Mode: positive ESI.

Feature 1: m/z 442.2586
(442.255 11)[C26H36NO5+ precursor] (435.157 19) (425.307 8) (397.200 100)[C24H29O5+] (263.128 28)[C15H19O4+] (207.100 18)[C12H15O3+] (135.079 8)[C9H11O+] (119.084 9)[C9H11+]
Result: Ion formula probably C26H36NO5+. Possibly formed in the source. Confidence 0.82. Observed at 71 s.

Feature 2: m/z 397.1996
(397.203 52)[C24H29O5+ precursor] (380.295 7) (369.180 15) (365.136 67) (352.159 6) (337.173 12) (278.090 18) (277.081 11) (273.190 6) (263.140 7) (263.126 49)[C15H19O4+] (243.099 7)[C15H15O3+] (219.136 17)[C14H19O2+] (219.104 7) (201.125 10) (173.096 44)[C12H13O+] (158.073 10) (157.099 6) (135.084 14) (133.067 16) (119.085 100)[C9H11+] (115.056 6)
Result: The ion is C24H29O5+. A better scan would help confirm this. Confidence 0.93. Observed at 60 s.
Candidates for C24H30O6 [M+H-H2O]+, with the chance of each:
Dimethyldibenzylidene sorbitol, Cc1ccc(C2OC3COC(c4ccc(C)c(C)c4)OC3C(C(O)CO)O2)cc1C 0.17
Cc1ccc(C)c(C2OC3COC(c4cc(C)ccc4C)OC3C(C(O)CO)O2)c1 0.06
none of these 0.77

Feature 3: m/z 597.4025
(597.400 45)[C34H53N4O5+ precursor] (574.384 52) (515.311 22) (369.337 5)[C23H45O3+] (219.174 100)[C15H23O+]
Result: Ion formula probably C34H53N4O5+. Confidence 0.59. Observed at 191 s.
Candidates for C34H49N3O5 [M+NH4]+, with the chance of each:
Cn1c(=O)n(Cc2cc(C(C)(C)C)c(O)c(C(C)(C)C)c2)c(=O)n(Cc2cc(C(C)(C)C)c(O)c(C(C)(C)C)c2)c1=O 0.50
none of these 0.50

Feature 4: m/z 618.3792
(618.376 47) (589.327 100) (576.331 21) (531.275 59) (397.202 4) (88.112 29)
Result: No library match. No formula scored well. Precursor loses C3H6 to 576.331. Fragments with one fitting formula: 88.112 C5H14N+. Observed at 171 s.

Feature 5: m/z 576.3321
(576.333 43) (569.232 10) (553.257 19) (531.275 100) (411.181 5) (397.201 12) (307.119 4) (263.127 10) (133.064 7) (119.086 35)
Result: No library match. Formula candidates: C35H46NO6+ (score 0.13, explains 80%); C28H51NO9P+ (score 0.08, explains 80%). Precursor loses C2H7N to 531.275. Fragments with one fitting formula: 119.086 C9H11+. Observed at 171 s.

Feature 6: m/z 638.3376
(638.335 11)[C33H54NO7P2+ precursor] (623.524 6) (623.318 8) (623.129 9) (622.934 10) (622.768 5) (622.362 11) (621.309 100)[C33H51O7P2+] (619.327 4) (565.246 51)[C29H43O7P2+] (509.184 45)[C25H35O7P2+] (453.123 17)[C21H27O7P2+] (397.061 5)[C17H19O7P2+] (335.178 18) (279.115 12) (271.206 12)[C19H27O+] (223.052 9)[C11H12O3P+] (215.143 5)[C15H19O+]
Result: Ion formula probably C33H54NO7P2+. Confidence 0.59. Observed at 283 s.
Candidates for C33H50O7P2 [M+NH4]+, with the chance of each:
CC(C)(C)c1ccc(OP2OCC3(CO2)COP(=O)(Oc2ccc(C(C)(C)C)cc2C(C)(C)C)OC3)c(C(C)(C)C)c1 0.39
none of these 0.61

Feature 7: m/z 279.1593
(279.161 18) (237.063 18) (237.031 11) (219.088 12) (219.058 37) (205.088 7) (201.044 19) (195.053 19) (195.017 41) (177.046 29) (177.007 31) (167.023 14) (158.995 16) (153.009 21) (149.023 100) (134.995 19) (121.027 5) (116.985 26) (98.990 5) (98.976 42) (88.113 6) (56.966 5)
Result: C16H23O4+; most likely C16H22O4 as [M+H]+. No structure assigned. Some main peaks are unassigned, so the spectrum may be mixed. Observed at 238 s.

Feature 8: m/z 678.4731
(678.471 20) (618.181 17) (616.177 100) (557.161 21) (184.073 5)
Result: Ion formula probably C35H69NO9P+. A better scan would help confirm this. Some main peaks are unassigned, so the spectrum may be mixed. Observed at 194 s.

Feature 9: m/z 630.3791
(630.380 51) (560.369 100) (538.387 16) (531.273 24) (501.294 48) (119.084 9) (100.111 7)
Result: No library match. Formula candidates: C32H57NO9P+ (score 0.14, explains 89%). Fragments with one fitting formula: 100.111 C6H14N+. Observed at 177 s.

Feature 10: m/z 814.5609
(814.559 100)[C44H81NO10P+ precursor] (798.569 9) (796.552 4)[C44H79NO9P+] (780.554 1) (714.472 2)[C38H69NO9P+] (391.285 25)[C24H39O4+] (279.157 2)[C16H23O4+] (184.072 15)[C5H15NO4P+] (167.033 1)[C8H7O4+] (149.023 3)[C8H5O3+]
Result: Ion formula probably C44H81NO10P+. Confidence 0.58. Observed at 243 s.

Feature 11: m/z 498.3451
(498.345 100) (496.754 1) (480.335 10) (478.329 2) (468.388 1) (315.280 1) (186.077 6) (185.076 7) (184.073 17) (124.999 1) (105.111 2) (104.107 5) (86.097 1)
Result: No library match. No formula scored well. Precursor loses H2O to 480.335. Fragments with one fitting formula: 104.107 C5H14NO+. Observed at 101 s.

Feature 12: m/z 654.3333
(654.329 18)[C33H54NO8P2+ precursor] (639.339 5) (639.148 7) (638.951 9) (638.362 10) (637.303 100)[C33H51O8P2+] (581.241 65)[C29H43O8P2+] (525.179 22)[C25H35O8P2+] (469.117 6)[C21H27O8P2+] (393.086 8)[C15H23O8P2+] (337.024 6)
Result: Tentatively CC(C)(C)c1ccc(OP2(=O)OCC3(CO2)COP(=O)(Oc2ccc(C(C)(C)C)cc2C(C)(C)C)OC3)c(C(C)(C)C)c1 (C33H50O8P2, [M+NH4]+). Confidence 0.63. Observed at 156 s.
Candidates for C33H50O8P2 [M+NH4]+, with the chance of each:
CC(C)(C)c1ccc(OP2(=O)OCC3(CO2)COP(=O)(Oc2ccc(C(C)(C)C)cc2C(C)(C)C)OC3)c(C(C)(C)C)c1 0.63
none of these 0.37

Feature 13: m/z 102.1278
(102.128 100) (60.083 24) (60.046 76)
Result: Ion formula probably C6H16N+. Observed at 188 s.

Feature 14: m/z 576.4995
(576.494 58)[C36H66NO4+ precursor] (559.470 100)[C36H63O4+] (541.459 11)[C36H61O3+] (523.446 6)[C36H59O2+] (479.079 5) (478.388 90)[C29H52NO4+] (478.345 8) (478.225 12) (449.342 9) (447.355 6) (436.339 7)[C26H46NO4+] (436.174 25) (418.167 6) (279.232 54)[C18H31O2+] (230.005 5) (229.001 12) (183.040 5)
Result: The ion is C36H66NO4+. A better scan would help confirm this. Confidence 0.97. Observed at 240 s.

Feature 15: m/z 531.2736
(531.275 100)[C33H39O6+ precursor] (510.391 32) (411.180 6)[C24H27O6+] (397.203 10)[C24H29O5+] (307.118 4)[C16H19O6+] (263.128 10)[C15H19O4+] (133.065 11)[C9H9O+] (119.086 63)[C9H11+]
Result: Ion formula probably C33H39O6+. This ion alone may not settle the call. Confidence 0.79. Observed at 170 s.

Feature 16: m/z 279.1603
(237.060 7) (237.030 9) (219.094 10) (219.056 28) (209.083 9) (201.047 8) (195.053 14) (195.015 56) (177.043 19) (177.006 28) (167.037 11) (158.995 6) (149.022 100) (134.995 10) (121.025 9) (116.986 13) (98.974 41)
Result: C16H23O4+; most likely C16H22O4 as [M+H]+. No structure assigned. Some main peaks are unassigned, so the spectrum may be mixed. Observed at 213 s.

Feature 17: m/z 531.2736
(531.275 100)[C33H39O6+ precursor] (496.340 6) (411.180 5)[C24H27O6+] (397.201 9)[C24H29O5+] (307.118 4)[C16H19O6+] (263.128 10)[C15H19O4+] (235.148 3)[C18H19+] (133.064 11)[C9H9O+] (119.086 62)[C9H11+]
Result: Ion formula probably C33H39O6+. This ion alone may not settle the call. Confidence 0.85. Observed at 182 s.

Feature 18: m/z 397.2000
(391.286 12) (391.220 6) (279.159 4)[C16H23O4+] (209.079 8)[C11H13O4+] (167.034 13)[C8H7O4+] (149.023 100)[C8H5O3+] (121.026 4) (119.086 6)[C9H11+]
Result: Ion formula probably C24H29O5+. Confidence 0.60. Observed at 185 s.

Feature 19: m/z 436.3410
(436.340 41)[C26H46NO4+ precursor] (391.286 44)[C24H39O4+] (279.156 16)[C16H23O4+] (261.149 5) (167.034 22)[C8H7O4+] (149.023 100)[C8H5O3+]
Result: C26H46NO4+; most likely C26H42O4 as [M+NH4]+. No structure assigned. Likely class: Benzene and substituted derivatives. A better scan would help confirm this. Confidence 0.88. Observed at 203 s.

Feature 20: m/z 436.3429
(436.342 71)[C26H46NO4+ precursor] (413.264 100) (391.283 71)[C24H39O4+] (301.140 7) (279.158 13)[C16H23O4+] (167.033 16)[C8H7O4+] (149.022 76)[C8H5O3+]
Result: C26H46NO4+; most likely C26H42O4 as [M+NH4]+. No structure assigned. Likely class: Benzene and substituted derivatives. A better scan would help confirm this. Confidence 0.88. Observed at 214 s.

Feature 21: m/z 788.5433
(788.542 100)[C42H79NO10P+ precursor] (538.420 35)[C28H61NO6P+] (184.072 17)[C5H15NO4P+]
Result: Ion formula probably C42H79NO10P+. Likely class: Glycerophospholipids. Confidence 0.76. Observed at 230 s.

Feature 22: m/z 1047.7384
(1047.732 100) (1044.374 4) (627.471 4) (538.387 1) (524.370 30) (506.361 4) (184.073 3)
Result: The ion is C52H109N2O14P2+. Observed at 148 s.

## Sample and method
Source: Mus musculus
Study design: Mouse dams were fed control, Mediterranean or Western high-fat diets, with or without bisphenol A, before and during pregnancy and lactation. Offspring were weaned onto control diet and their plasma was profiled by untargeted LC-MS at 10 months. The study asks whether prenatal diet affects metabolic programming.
Sample metadata: treatment: maternal Western high-fat diet, no BPA; material: plasma; time: 10 months
Data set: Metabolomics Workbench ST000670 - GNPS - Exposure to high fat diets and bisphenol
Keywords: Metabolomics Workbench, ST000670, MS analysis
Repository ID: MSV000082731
